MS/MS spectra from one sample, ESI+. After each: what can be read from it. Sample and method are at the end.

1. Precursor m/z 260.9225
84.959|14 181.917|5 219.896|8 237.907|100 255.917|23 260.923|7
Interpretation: Reads as inorganic or metal-containing ion. Eluted at 822 s.

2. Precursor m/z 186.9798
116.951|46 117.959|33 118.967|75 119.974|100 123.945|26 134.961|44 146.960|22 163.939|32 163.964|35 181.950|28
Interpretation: Reads as inorganic or metal-containing ion. Eluted at 787 s.

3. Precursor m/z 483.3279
83.085|45(C6H11+) 87.044|17(C4H7O2+) 89.059|100 121.064|19(C8H9O+) 125.132|27(C9H17+) 133.064|19(C9H9O+) 133.085|47 147.079|28(C10H11O+) 245.188|29(C17H25O+) 289.214|26(C19H29O2+)
Interpretation: Ion formula probably C27H47O7+. This ion alone may not settle the call. Eluted at 555 s.

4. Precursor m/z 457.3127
83.085|12(C6H11+) 89.059|100 95.085|11(C7H11+) 133.085|72 147.079|15(C10H11O+) 161.095|13(C11H13O+) 163.111|13(C11H15O+) 173.095|10(C12H13O+) 177.111|14 333.241|11
Interpretation: Ion C25H45O7+, likely [M+H]+ of C25H44O7; structure open. Eluted at 472 s.

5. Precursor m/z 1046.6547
109.100|100(C8H13+) 155.069|21(C8H11O3+) 193.157|11(C13H21O+) 229.121|13(C15H17O2+) 285.183|21(C19H25O2+) 303.193|24(C19H27O3+) 321.204|21(C19H29O4+) 411.235|38(C22H35O7+) 479.297|25(C27H43O7+) 497.308|93(C27H45O8+)
Interpretation: Ion C54H96NO18+, likely [2M+NH4]+ of C27H46O9; structure open. This ion alone may not settle the call. Eluted at 566 s.

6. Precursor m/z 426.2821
83.085|54(C6H11+) 87.044|98(C4H7O2+) 89.059|25 103.038|100(C4H7O3+) 121.064|30(C8H9O+) 125.132|75(C9H17+) 135.080|31(C9H11O+) 161.095|31(C11H13O+) 221.116|41(C13H17O3+) 285.132|34(C14H21O6+)
Interpretation: Ion C23H40NO6+, likely [M+NH4]+ of C23H36O6; structure open. Eluted at 626 s.

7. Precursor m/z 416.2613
85.064|42(C5H9O+) 89.059|91(C4H9O2+) 121.064|69(C8H9O+) 133.085|64(C6H13O3+) 147.079|16(C10H11O+) 163.111|23(C11H15O+) 205.121|78(C13H17O2+) 249.147|100 293.173|27 399.235|65(C21H35O7+)
Interpretation: Ion C21H38NO7+, likely [M+NH4]+ of C21H34O7; structure open. Eluted at 426 s.

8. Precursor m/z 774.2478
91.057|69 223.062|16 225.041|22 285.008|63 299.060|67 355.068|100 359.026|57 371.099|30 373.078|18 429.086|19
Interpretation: Reads as siloxane background ion. Eluted at 771 s.

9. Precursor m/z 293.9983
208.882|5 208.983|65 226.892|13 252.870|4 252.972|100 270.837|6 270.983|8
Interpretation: Reads as inorganic or metal-containing ion. Eluted at 812 s.

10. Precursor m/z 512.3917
85.101|19(C6H13+) 89.059|20 109.100|27(C8H13+) 121.064|36(C8H9O+) 155.106|18(C9H15O2+) 165.090|26(C10H13O2+) 172.132|17(C9H18NO2+) 173.116|44(C9H17O3+) 271.152|44(C14H23O5+) 291.230|100(C19H31O2+)
Interpretation: Ion formula probably C29H54NO6+. Eluted at 667 s.

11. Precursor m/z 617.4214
85.101|5(C6H13+) 87.044|11(C4H7O2+) 89.059|100(C4H9O2+) 131.069|5(C6H11O3+) 133.085|74(C6H13O3+) 147.079|5(C10H11O+) 177.111|20(C8H17O4+) 209.116|5(C12H17O3+)
Interpretation: Likely Nonoxynol-9, CCCCCCCCCc1ccc(OCCOCCOCCOCCOCCOCCOCCOCCOCCO)cc1 or a close isomer (C33H60O10, [M+H]+). Eluted at 607 s.
Chance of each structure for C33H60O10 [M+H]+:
- Nonoxynol-9, CCCCCCCCCc1ccc(OCCOCCOCCOCCOCCOCCOCCOCCOCCO)cc1, p=0.37
- CCC(C)CC(C)(CC)c1ccc(OCCOCCOCCOCCOCCOCCOCCOCCOCCO)cc1, p=0.13
- CCC(C)CCC(CC)c1ccc(OCCOCCOCCOCCOCCOCCOCCOCCOCCO)cc1, p=0.09
- CCCCCCC(C)(C)c1ccc(OCCOCCOCCOCCOCCOCCOCCOCCOCCO)cc1, p=0.06
- something else, p=0.35

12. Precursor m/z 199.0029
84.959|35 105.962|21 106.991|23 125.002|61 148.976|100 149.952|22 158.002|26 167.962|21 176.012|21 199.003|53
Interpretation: No formula scored well. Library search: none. Eluted at 786 s.

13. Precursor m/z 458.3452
85.101|27(C6H13+) 89.059|94 121.064|75(C8H9O+) 133.085|80 165.090|51(C10H13O2+) 209.116|25(C12H17O3+) 247.204|17(C17H27O+) 291.230|28 315.178|100(C16H27O6+) 441.318|27(C25H45O6+)
Interpretation: Tentatively CCCCCCCCCc1ccc(OCCOCCOCCOCCOCCO)cc1 or a related isomer (C25H44O6, [M+NH4]+). Likely class: Benzene and substituted derivatives. Eluted at 678 s.
Chance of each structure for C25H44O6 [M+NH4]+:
- CCCCCCC(C)(C)c1ccc(OCCOCCOCCOCCOCCO)cc1, p=0.28
- CCCCCCCCCc1ccc(OCCOCCOCCOCCOCCO)cc1, p=0.14
- something else, p=0.58

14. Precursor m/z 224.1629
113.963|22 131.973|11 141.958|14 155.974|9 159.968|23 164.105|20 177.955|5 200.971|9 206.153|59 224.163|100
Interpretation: Ion formula probably C13H22NO2+. This spectrum alone may not be enough to confirm it. Eluted at 461 s.

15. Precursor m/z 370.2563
103.038|44(C4H7O3+) 105.069|12(C8H9+) 121.064|17(C8H9O+) 133.064|42(C9H9O+) 135.079|21(C9H11O+) 149.059|14(C9H9O2+) 149.095|73(C10H13O+) 177.090|100(C11H13O2+) 223.095|13 241.105|50(C12H17O5+)
Interpretation: Ion C20H36NO5+, likely [M+NH4]+ of C20H32O5; structure open. Eluted at 621 s.
Chance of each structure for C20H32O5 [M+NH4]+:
- CC(C)(C)CC(C)(C)c1ccc(OCCOCCOCC(=O)O)cc1 (in silico), p=0.13
- CCCCCC(C)(C)c1ccc(OCCOCCOCC(=O)O)cc1, p=0.10
- 2-[2-[2-(4-octylphenoxy)ethoxy]ethoxy]acetic acid, CCCCCCCCc1ccc(OCCOCCOCC(=O)O)cc1, p=0.03
- something else, p=0.74

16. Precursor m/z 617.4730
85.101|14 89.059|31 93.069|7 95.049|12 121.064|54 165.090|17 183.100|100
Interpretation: Formula candidates: C38H65O6+ (98% of fragment height). The first would be C38H64O6 as [M+H]+. If C38H65O6+: peaks explained: 183.100 C10H15O3+, 165.090 C10H13O2+, 121.064 C8H9O+, 95.049 C6H7O+, 93.069 C7H9+, 85.101 C6H13+. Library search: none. Eluted at 637 s.

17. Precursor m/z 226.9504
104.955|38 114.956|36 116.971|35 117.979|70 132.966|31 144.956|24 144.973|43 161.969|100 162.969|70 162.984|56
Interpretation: Reads as inorganic or metal-containing ion. Eluted at 786 s.

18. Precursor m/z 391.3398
81.069|12(C6H9+) 83.085|13(C6H11+) 85.101|55(C6H13+) 89.059|35 107.085|10(C8H11+) 109.101|18(C8H13+) 117.090|16(C6H13O2+) 133.085|11 149.022|100 167.033|12
Interpretation: Ion C22H47O5+, likely [M+H]+ of C22H46O5; structure open. Likely class: Organooxygen compounds. Eluted at 670 s.
Chance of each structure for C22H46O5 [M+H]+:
- 2-[2-[2-(2-tetradecoxyethoxy)ethoxy]ethoxy]ethanol, CCCCCCCCCCCCCCOCCOCCOCCOCCO, p=0.08
- CCCCCCCCCCOCC(C)OCC(C)OCC(C)OCC(C)O, p=0.04
- something else, p=0.88

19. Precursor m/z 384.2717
103.038|46(C4H7O3+) 105.069|14(C8H9+) 121.064|19(C8H9O+) 133.064|46(C9H9O+) 135.079|24(C9H11O+) 149.059|13(C9H9O2+) 149.095|78(C10H13O+) 177.090|100(C11H13O2+) 223.095|13 241.105|49(C12H17O5+)
Interpretation: Ion C21H38NO5+, likely [M+NH4]+ of C21H34O5; structure open. Eluted at 629 s.

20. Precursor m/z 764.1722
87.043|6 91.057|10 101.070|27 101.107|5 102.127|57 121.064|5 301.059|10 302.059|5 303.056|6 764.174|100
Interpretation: By mass alone: 121.064 C8H9O+, 102.127 C6H16N+, 101.107 C5H13N2+, 101.070 C4H9N2O+, 87.043 C4H7O2+. No formula scored well. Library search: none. Eluted at 741 s.

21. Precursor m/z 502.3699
87.044|44(C4H7O2+) 89.059|100 121.064|36(C8H9O+) 133.085|58 139.111|44(C9H15O+) 147.079|37(C10H11O+) 157.121|52(C9H17O2+) 197.116|25(C11H17O3+) 421.256|36 502.374|27(C27H52NO7+ precursor)
Interpretation: Ion C27H52NO7+, likely [M+NH4]+ of C27H48O7; structure open. A better scan would help confirm this. Eluted at 526 s.

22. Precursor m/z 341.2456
93.069|65(C7H9+) 95.049|40(C6H7O+) 107.085|29(C8H11+) 109.100|50(C8H13+) 121.100|67(C9H13+) 145.100|34(C11H13+) 159.080|27(C11H11O+) 167.106|55(C10H15O2+) 189.126|43(C13H17O+) 249.147|100
Interpretation: The ion is C23H33O2+. This ion alone may not settle the call. Eluted at 602 s.

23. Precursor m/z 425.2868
85.101|10(C6H13+) 87.044|10(C4H7O2+) 93.069|4(C7H9+) 117.054|100(C5H9O3+) 121.064|17(C8H9O+) 135.079|5(C9H11O+) 165.090|11(C10H13O2+) 291.230|4(C19H31O2+)
Interpretation: Tentatively CCCCCCCCCc1ccc(OCCOCCOCCOCC(=O)OC)cc1 or a related isomer (C24H40O6, [M+H]+). Eluted at 653 s.
Chance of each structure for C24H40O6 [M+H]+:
- CCCCCCCCCc1ccc(OCCOCCOCCOCC(=O)OC)cc1, p=0.18
- CCCCCCCCCc1ccc(OCCOCCOCCOCCC(=O)O)cc1, p=0.04
- something else, p=0.78

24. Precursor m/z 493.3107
81.069|27(C6H9+) 107.085|22(C8H11+) 109.100|52(C8H13+) 113.095|22(C7H13O+) 121.100|24(C9H13+) 123.116|29(C9H15+) 177.126|22(C12H17O+) 223.131|24(C13H19O3+) 241.142|71(C13H21O4+) 493.311|100(C26H46NaO7+ precursor)
Interpretation: Ion C26H46NaO7+, likely [M+Na]+ of C26H46O7; structure open. This ion alone may not settle the call. Eluted at 585 s.

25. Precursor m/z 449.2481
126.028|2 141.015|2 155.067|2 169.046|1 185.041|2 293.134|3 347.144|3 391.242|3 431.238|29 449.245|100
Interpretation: Mass differences fit H2O to 431.238. Formula candidates: C23H38NaO7+ (100% of fragment height). The first would be C23H38O7 as [M+Na]+. If C23H38NaO7+: main product ions: 431.238 C23H36NaO6+, 391.242 C21H36NaO5+, 347.144 C17H24NaO6+, 293.134 C14H22NaO5+, 185.041 C6H10NaO5+, 169.046 C6H10NaO4+, 155.067 C6H12NaO3+, 141.015 C4H6NaO4+. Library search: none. Eluted at 563 s.

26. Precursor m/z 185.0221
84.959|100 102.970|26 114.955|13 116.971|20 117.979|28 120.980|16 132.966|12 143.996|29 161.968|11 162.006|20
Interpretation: Reads as inorganic or metal-containing ion. Eluted at 812 s.

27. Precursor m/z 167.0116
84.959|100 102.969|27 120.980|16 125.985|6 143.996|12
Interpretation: Reads as inorganic or metal-containing ion. Eluted at 792 s.

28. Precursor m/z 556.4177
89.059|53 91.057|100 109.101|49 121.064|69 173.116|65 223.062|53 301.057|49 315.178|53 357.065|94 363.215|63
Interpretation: By mass alone: 173.116 C9H17O3+, 121.064 C8H9O+, 109.101 C8H13+, 89.059 C4H9O2+. No formula scored well. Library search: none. Eluted at 666 s.

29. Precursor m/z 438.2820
83.085|5(C6H11+) 109.100|39(C8H13+) 111.116|16(C8H15+) 127.111|100(C8H15O+) 129.126|19(C8H17O+) 149.022|5(C8H5O3+)
Interpretation: Ion C24H40NO6+, likely [M+NH4]+ of C24H36O6; structure open. Eluted at 595 s.

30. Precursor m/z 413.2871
83.085|17(C6H11+) 89.059|93 107.085|14(C8H11+) 109.100|22(C8H13+) 133.085|100 147.079|26(C10H11O+) 161.095|24(C11H13O+) 173.095|15(C12H13O+) 271.204|13 333.240|24(C21H33O3+)
Interpretation: Ion formula probably C23H41O6+. This ion alone may not settle the call. Eluted at 469 s.

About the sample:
Source given for the study: environmental samples
Acquired on: Q Exactive
Preparation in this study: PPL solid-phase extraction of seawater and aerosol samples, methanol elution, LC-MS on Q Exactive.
Time: bloom 3
Extract: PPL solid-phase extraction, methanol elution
Title: IIN - MART2018 Sea Spray Aerosol
Accession: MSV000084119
